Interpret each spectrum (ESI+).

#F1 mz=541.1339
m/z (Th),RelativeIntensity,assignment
270.088,17,C16H14O4+•
271.092,23,
272.094,16,
379.081,100,C21H15O7+
541.135,8,C27H25O12+ precursor
Ion formula probably C27H25O12+. This ion alone may not settle the call. Confidence 0.86. It comes off at 324 s.

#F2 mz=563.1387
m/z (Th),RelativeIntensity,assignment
57.034,2,
71.050,31,C4H7O+
85.029,37,C4H5O2+
129.055,11,C6H9O3+
301.070,3,
313.071,27,C17H13O6+
327.086,6,C18H15O6+
337.070,4,
339.084,5,
341.065,3,
343.081,35,C18H15O7+
353.064,3,
355.081,57,C19H15O7+
371.076,7,C19H15O8+
373.092,100,C19H17O8+
381.059,4,
381.098,32,C21H17O7+
383.075,3,
399.068,9,
399.111,35,
417.078,21,
417.118,42,C21H21O9+
Likely formula C26H26O14 ([M+H]+, ion C26H27O14+). Confidence 0.73. It comes off at 303 s.

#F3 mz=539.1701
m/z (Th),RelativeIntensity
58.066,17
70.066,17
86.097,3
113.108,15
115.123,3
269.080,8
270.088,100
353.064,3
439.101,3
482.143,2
Possibly a dimer of the ion at 270.088. Low-mass fragments fit 113.108 C6H13N2+, 70.066 C4H8N+, 58.066 C3H8N+. It comes off at 333 s.

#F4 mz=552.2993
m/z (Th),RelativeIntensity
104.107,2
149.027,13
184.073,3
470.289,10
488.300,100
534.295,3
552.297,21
Tentative formulas, best first: C29H46NO7S+ (score 0.67, explains 85%). The first would be C29H45NO7S as [M+H]+. Under C29H46NO7S+: peaks explained: 488.300 C28H42NO6+, 470.289 C28H40NO5+, 149.027 C5H9O3S+. It comes off at 346 s.

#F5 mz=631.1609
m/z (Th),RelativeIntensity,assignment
57.034,2,
71.050,23,C4H7O+
85.029,30,C4H5O2+
129.055,8,C6H9O3+
313.069,2,
335.052,2,
347.052,5,C18H12NaO6+
363.048,11,C18H12NaO7+
365.063,20,C18H14NaO7+
383.075,4,
393.055,3,
395.074,18,C19H16NaO8+
403.032,5,
409.092,5,
423.070,5,C20H16NaO9+
427.101,8,
445.053,2,
445.109,7,C20H22NaO10+
446.114,3,
449.083,24,C22H18NaO9+
465.051,2,
467.095,84,C22H20NaO10+
485.104,13,C22H22NaO11+
501.069,2,
511.124,7,
541.135,2,
613.152,22,C28H30NaO14+ (loss of H2O)
631.163,100,C28H32NaO15+ precursor
Tentatively COc1cc(-c2cc(=O)c3c(O)c(C4OC(CO)C(O)C(O)C4OC4OC(C)C(O)C(O)C4O)c(O)cc3o2)ccc1O or a related isomer (C28H32O15, [M+Na]+). Confidence 0.51. It comes off at 311 s.

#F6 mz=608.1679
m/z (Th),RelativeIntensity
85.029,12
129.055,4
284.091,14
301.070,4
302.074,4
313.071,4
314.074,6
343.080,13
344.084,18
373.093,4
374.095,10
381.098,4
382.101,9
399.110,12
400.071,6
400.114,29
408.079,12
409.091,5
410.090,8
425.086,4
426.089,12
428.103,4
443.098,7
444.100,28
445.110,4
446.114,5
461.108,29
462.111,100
Ion formula C28H31O15+; adduct and structure open. The selected precursor is its M+1 isotope peak. It comes off at 311 s.

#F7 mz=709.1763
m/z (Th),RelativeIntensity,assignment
85.029,3,
147.043,3,
175.039,14,C10H7O3+
207.065,100,C11H11O4+
264.897,2,
284.808,3,
297.076,46,C17H13O5+
323.055,68,C18H11O6+
341.065,10,C18H13O7+
351.106,11,C17H19O8+
369.117,3,
563.508,3,
568.688,2,
608.053,2,
665.185,5,C34H33O14+ (loss of CO2)
Ion formula probably C35H33O16+. This ion alone may not settle the call. Confidence 0.74. It comes off at 341 s.

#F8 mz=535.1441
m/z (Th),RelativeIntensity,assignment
71.050,12,C4H7O+
85.029,17,C4H5O2+
129.055,5,C6H9O3+
313.070,13,C17H13O6+
325.070,4,
327.086,3,
337.070,4,
353.065,11,C19H13O7+
355.081,100,C19H15O7+
371.076,46,C19H15O8+
373.091,52,C19H17O8+
489.140,2,
499.124,3,
517.135,11,C25H25O12+ (loss of H2O)
Likely formula C25H26O13 ([M+H]+, ion C25H27O13+). Confidence 0.86. It comes off at 305 s.

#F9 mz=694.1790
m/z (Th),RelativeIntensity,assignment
71.050,6,C4H7O+
85.029,7,C4H5O2+
129.055,3,
172.042,7,C7H10NO2S+
176.038,3,
212.037,2,
301.071,5,C16H13O6+
313.071,25,C17H13O6+
327.086,4,
329.064,2,
341.065,38,C18H13O7+
343.081,13,
353.065,7,
355.080,6,
359.076,8,
371.075,3,
373.092,5,C19H17O8+
381.096,3,
408.107,2,
450.100,12,C24H20NO6S+
466.096,4,
468.115,17,
486.087,2,
494.089,6,
496.108,4,
512.101,100,C25H22NO9S+
530.112,8,
548.121,22,C25H26NO11S+
Likely formula C31H35NO15S ([M+H]+, ion C31H36NO15S+). Confidence 0.77. It comes off at 307 s.

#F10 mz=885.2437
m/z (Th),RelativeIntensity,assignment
71.050,3,
85.029,4,
147.044,28,C9H7O2+
291.085,3,
299.055,6,C16H11O6+
309.096,3,
315.051,3,
327.050,4,
329.065,25,C17H13O7+
339.086,3,
367.082,9,C20H15O7+
369.060,51,C19H13O8+
385.092,4,
387.070,7,C19H15O9+
395.076,5,C21H15O8+
413.086,100,C21H17O9+
431.097,15,C21H19O10+
637.156,5,C32H29O14+
677.149,6,C34H29O15+
721.176,26,C36H33O16+
739.186,23,C36H35O17+
Likely formula C42H44O21 ([M+H]+, ion C42H45O21+). Likely class: Flavonoids. Confidence 0.85. It comes off at 303 s.

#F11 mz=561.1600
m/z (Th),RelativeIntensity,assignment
71.050,12,C4H7O+
85.029,14,C4H5O2+
129.055,5,C6H9O3+
283.060,12,C16H11O5+
299.055,9,C16H11O6+
307.060,2,
309.039,2,
311.055,7,C17H11O6+
313.070,33,C17H13O6+
323.091,4,
325.070,3,
335.054,2,
337.070,3,
351.086,17,C20H15O6+
353.065,80,C19H13O7+
369.097,4,
371.076,8,C19H15O8+
379.081,9,C21H15O7+
381.097,3,
397.092,100,C21H17O8+
415.102,57,C21H19O9+
Likely cassiaoccidentalin A, CC1OC(c2c(O)cc3oc(-c4ccc(O)cc4)cc(=O)c3c2O)C(OC2OC(C)C(O)C(O)C2O)C(=O)C1O or a close isomer (C27H28O13, [M+H]+). Confidence 0.86. It comes off at 304 s.

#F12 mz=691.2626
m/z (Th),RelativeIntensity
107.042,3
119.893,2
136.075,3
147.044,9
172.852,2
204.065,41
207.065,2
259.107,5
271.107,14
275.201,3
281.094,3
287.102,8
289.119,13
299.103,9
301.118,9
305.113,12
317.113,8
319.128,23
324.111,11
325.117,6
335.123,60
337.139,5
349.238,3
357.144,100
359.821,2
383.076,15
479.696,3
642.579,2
Tentative formulas, best first: C38H40N2NaO9+ (score 0.31, explains 100%). It comes off at 347 s.

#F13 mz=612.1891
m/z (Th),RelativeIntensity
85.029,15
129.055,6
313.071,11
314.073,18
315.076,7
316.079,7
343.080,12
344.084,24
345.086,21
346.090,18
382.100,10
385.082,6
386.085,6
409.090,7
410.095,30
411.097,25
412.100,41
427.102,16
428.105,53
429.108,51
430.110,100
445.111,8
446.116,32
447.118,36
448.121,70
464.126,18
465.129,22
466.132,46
Precursor loses C6H10O4 to 466.132. Low-mass fragments fit 85.029 C4H5O2+. It comes off at 311 s.

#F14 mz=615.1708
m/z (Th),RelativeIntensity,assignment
57.035,2,
71.050,12,C4H7O+
83.050,5,C5H7O+
85.029,16,C4H5O2+
129.055,6,C6H9O3+
167.070,4,
313.070,26,C17H13O6+
327.050,4,C17H11O7+
341.066,22,C18H13O7+
342.073,15,C18H14O7+•
352.151,2,
389.102,3,
405.097,13,C21H18NaO7+
407.113,14,
423.107,25,
433.090,17,C22H18NaO8+
451.102,100,C22H20NaO9+
469.113,71,
Ion formula probably C28H32NaO14+. A better scan would help confirm this. Confidence 0.70. It comes off at 336 s.

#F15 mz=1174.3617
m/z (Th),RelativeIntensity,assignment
83.050,2,
85.029,26,C4H5O2+
111.044,3,
129.055,27,C6H9O3+
145.050,2,
147.065,11,C6H11O4+
271.060,100,C15H11O5+
Tentatively Rhoifolin, CC1OC(OC2C(Oc3cc(O)c4c(=O)cc(-c5ccc(O)cc5)oc4c3)OC(CO)C(O)C2O)C(O)C(O)C1O or a related isomer (C27H30O14, [2M+NH4]+). Likely class: Flavonoids. This ion alone may not settle the call. Confidence 0.56. It comes off at 334 s.

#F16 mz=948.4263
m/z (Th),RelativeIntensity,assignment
120.081,26,C8H10N+
130.065,5,C9H8N+
136.076,27,C8H10NO+
159.092,21,C10H11N2+
169.076,6,C11H9N2+
181.097,7,C9H13N2O2+
188.070,75,C11H10NO2+
205.097,100,C11H13N2O2+
215.081,8,C12H11N2O2+
229.133,9,C14H17N2O+
232.107,6,
257.128,35,C15H17N2O2+
276.134,13,C14H18N3O3+
281.128,10,
285.123,33,C16H17N2O3+
302.149,43,
314.149,8,
328.166,10,C18H22N3O3+
342.144,11,C18H20N3O4+
373.187,23,
489.211,10,
498.237,5,
514.249,7,
516.260,7,
532.254,7,
560.247,17,
606.171,17,
624.188,24,
Likely formula C49H57N9O11 ([M+H]+, ion C49H58N9O11+). Confidence 0.85. It comes off at 341 s.

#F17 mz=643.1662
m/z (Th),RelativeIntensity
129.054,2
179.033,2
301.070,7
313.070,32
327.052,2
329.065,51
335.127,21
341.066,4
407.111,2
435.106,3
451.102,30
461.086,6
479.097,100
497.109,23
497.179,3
Tentative formulas, best first: C31H31O15+ (score 0.84, explains 94%). The first would be C31H30O15 as [M+H]+. Under C31H31O15+: peaks explained: 497.109 C25H21O11+, 479.097 C25H19O10+, 461.086 C25H17O9+, 451.102 C24H19O9+, 341.066 C18H13O7+, 335.127 C21H19O4+, 329.065 C17H13O7+, 313.070 C17H13O6+, 301.070 C16H13O6+. Precursor loses C6H10O4 to 497.109. It comes off at 344 s.

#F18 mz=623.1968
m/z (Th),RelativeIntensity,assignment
71.050,10,C4H7O+
85.029,15,C4H5O2+
129.055,5,C6H9O3+
301.070,2,
313.070,23,C17H13O6+
327.049,2,
329.066,18,C17H13O7+
341.065,16,C18H13O7+
343.081,100,C18H15O7+
355.078,2,
367.081,3,
381.097,9,C21H17O7+
383.076,70,C20H15O8+
387.065,2,
399.109,5,C21H19O8+
401.087,4,
409.091,30,
415.103,8,C21H19O9+
423.107,5,
427.102,96,C22H19O9+
441.121,3,
443.138,3,
445.113,40,C22H21O10+
459.130,12,C23H23O10+
461.108,3,
477.141,7,C23H25O11+
Likely formula C29H34O15 ([M+H]+, ion C29H35O15+). A better scan would help confirm this. Confidence 0.88. It comes off at 317 s.

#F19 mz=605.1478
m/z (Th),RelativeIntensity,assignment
57.034,3,
71.050,20,C4H7O+
85.029,31,C4H5O2+
129.055,9,C6H9O3+
301.071,2,
313.070,56,C17H13O6+
325.070,4,
327.086,31,C18H15O6+
329.065,12,C17H13O7+
339.049,2,
341.065,36,C18H13O7+
342.073,17,C18H14O7+•
343.081,15,C18H15O7+
351.086,16,C20H15O6+
353.102,3,
355.081,13,C19H15O7+
369.096,9,C20H17O7+
373.091,4,
379.081,71,C21H15O7+
381.097,8,C21H17O7+
397.091,100,C21H17O8+
399.112,2,
409.091,12,C22H17O8+
415.102,72,C21H19O9+
423.109,5,C23H19O8+
459.091,23,C22H19O11+
605.149,4,C28H29O15+ precursor
Likely formula C28H28O15 ([M+H]+, ion C28H29O15+). Likely class: Flavonoids. Confidence 0.85. It comes off at 329 s.

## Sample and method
Species: Senna hebecarpa
Mass spectrometer: Orbitrap Fusion
Setting: botanical garden, adult live plants
Data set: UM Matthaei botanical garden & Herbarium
